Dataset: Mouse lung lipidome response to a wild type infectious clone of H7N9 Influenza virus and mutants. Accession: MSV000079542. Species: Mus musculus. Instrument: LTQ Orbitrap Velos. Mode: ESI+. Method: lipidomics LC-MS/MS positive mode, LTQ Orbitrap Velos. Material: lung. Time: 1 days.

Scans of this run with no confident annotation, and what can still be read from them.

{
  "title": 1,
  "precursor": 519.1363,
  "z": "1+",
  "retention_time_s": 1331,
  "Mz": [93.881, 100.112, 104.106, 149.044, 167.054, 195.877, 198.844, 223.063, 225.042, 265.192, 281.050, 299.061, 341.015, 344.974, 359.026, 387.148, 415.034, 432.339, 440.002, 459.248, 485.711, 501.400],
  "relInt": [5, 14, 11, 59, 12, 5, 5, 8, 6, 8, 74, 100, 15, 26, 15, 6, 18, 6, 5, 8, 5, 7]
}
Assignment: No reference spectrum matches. No confident formula. By mass alone: 104.106 C5H14NO+, 100.112 C6H14N+.

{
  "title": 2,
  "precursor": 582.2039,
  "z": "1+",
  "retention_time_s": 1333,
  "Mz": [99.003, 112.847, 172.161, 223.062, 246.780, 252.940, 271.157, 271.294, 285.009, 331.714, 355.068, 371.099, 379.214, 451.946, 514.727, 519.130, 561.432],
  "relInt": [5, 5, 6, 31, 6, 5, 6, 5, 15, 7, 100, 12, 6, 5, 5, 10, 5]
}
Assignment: Reads as siloxane background ion. Estimated probability 0.95.

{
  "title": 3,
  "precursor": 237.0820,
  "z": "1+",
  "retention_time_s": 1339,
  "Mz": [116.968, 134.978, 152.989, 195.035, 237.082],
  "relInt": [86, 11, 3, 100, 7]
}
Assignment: Probably not a sample metabolite as such: calcium adduct ion, CaC8H21O3S+. Estimated probability 0.93.

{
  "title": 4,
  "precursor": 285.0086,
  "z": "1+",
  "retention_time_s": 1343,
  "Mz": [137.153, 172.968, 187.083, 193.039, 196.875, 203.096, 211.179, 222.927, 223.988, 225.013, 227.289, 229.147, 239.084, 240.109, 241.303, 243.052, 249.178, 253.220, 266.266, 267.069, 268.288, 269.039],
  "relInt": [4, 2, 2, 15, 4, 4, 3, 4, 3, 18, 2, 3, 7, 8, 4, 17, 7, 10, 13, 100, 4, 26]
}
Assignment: Reads as inorganic or metal-containing ion. A better scan would help confirm this. Estimated probability 0.78.

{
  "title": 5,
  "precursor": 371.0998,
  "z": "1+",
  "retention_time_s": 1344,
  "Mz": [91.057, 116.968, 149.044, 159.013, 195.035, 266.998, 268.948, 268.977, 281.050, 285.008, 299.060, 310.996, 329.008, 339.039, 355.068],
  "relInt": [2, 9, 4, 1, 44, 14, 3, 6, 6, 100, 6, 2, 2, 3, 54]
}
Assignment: Reads as siloxane background ion. Estimated probability 0.95.

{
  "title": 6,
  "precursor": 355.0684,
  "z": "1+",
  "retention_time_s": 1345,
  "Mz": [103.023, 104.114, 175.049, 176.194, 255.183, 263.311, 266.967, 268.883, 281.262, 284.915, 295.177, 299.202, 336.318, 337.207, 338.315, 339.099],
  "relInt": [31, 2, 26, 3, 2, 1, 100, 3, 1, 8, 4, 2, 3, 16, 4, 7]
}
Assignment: Reads as siloxane background ion. A better scan would help confirm this. Estimated probability 0.93.

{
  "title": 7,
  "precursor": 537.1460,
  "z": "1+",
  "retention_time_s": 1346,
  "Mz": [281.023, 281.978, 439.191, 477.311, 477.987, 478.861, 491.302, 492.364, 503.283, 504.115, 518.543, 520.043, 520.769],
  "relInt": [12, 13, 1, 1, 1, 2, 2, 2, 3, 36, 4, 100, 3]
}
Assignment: Reads as siloxane background ion. A better scan would help confirm this. Estimated probability 0.93.

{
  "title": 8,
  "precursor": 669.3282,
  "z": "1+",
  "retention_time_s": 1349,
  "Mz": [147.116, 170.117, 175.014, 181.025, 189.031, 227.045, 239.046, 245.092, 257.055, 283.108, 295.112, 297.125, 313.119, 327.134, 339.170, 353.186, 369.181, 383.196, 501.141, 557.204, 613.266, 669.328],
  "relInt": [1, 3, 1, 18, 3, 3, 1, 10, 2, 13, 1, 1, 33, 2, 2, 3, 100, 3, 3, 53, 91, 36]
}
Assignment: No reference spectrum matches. Candidate ion formulas, none certain: C41H46N2NaO5+, score 0.12. Losses from the precursor: C4H8 to 613.266.
